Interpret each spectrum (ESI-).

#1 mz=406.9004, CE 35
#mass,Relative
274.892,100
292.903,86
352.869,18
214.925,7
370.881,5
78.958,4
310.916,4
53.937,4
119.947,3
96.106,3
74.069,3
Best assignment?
Likely inorganic or metal-containing ion. Retention time: 16.9 min.

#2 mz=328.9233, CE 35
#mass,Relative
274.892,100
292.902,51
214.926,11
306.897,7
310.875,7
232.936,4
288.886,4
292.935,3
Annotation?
Likely inorganic or metal-containing ion. Retention time: 17.0 min.

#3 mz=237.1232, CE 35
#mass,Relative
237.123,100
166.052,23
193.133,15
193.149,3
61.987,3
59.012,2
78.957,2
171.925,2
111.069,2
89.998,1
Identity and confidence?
Tentative composition C12H17N2O3-. A better scan would help confirm this. Retention time: 16.3 min.

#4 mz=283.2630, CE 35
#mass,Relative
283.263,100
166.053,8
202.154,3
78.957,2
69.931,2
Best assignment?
The ion is C18H35O2-. Retention time: 17.0 min.

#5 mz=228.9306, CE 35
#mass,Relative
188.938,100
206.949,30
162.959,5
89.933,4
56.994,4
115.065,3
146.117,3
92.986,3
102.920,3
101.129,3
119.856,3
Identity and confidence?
Likely inorganic or metal-containing ion. Retention time: 16.4 min.

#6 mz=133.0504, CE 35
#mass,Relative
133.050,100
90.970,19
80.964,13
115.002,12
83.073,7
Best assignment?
Tentative composition C5H9O4-. A better scan would help confirm this. Retention time: 16.9 min.

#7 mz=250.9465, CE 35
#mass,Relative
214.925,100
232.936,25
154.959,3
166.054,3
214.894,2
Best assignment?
Likely inorganic or metal-containing ion. Retention time: 16.6 min.

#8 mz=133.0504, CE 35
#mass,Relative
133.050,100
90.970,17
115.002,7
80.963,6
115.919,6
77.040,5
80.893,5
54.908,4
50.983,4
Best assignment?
Tentative composition C5H9O4-. A better scan would help confirm this. Retention time: 16.5 min.

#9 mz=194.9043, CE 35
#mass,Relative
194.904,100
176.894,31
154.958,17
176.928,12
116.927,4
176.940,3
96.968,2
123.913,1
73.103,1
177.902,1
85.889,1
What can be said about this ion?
Likely inorganic or metal-containing ion. Retention time: 16.7 min.

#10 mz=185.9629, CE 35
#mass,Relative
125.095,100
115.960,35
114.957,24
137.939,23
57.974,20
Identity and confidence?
Likely inorganic or metal-containing ion. Retention time: 17.0 min.

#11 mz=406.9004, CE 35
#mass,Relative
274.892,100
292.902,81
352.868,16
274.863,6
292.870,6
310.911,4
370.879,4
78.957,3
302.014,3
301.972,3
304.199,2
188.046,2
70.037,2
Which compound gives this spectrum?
Likely inorganic or metal-containing ion. Retention time: 16.5 min.

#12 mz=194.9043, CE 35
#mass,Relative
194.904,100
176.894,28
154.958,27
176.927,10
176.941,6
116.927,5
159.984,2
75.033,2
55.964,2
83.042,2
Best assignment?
Likely inorganic or metal-containing ion. The spectrum may be mixed. Retention time: 17.1 min.

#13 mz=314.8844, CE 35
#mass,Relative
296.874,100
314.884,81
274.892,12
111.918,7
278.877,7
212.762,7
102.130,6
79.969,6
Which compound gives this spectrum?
Likely inorganic or metal-containing ion. A better scan would help confirm this. Retention time: 17.0 min.

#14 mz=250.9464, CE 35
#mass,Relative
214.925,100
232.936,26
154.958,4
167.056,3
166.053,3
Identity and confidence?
Likely inorganic or metal-containing ion. Retention time: 17.0 min.

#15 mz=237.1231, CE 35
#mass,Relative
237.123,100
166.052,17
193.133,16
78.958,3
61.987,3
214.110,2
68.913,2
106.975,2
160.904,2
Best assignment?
Losses from the precursor: CO2 to 193.133. Candidate ion formulas, none certain: C12H17N2O3- (24% of fragment height). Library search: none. Retention time: 17.2 min.

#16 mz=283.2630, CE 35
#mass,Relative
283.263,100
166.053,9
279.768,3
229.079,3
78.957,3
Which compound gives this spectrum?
The ion is C18H35O2-. Retention time: 16.6 min.

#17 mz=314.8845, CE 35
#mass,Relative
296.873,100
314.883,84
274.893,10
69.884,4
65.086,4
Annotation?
Likely inorganic or metal-containing ion. Retention time: 16.6 min.

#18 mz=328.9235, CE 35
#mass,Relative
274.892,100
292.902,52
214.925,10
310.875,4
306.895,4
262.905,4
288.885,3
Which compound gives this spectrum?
Likely inorganic or metal-containing ion. Retention time: 16.6 min.

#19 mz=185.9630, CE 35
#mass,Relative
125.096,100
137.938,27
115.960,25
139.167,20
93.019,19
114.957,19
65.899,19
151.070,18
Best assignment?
Likely inorganic or metal-containing ion. A better scan would help confirm this. Retention time: 16.6 min.

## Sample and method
Organism or sample type: Mus musculus
Mass spectrometer: Thermo Q Exactive Orbitrap
This injection: time: embryonic day 15; material: fetal brain; genotype: wild type dam; health: normal pregnancy (euglycemic); treatment: 13C-glucose infusion of dam for 3 hours; chromatography: HILIC; SeQuant ZIC-HILIC (150 x 2.1mm,5um)
Project: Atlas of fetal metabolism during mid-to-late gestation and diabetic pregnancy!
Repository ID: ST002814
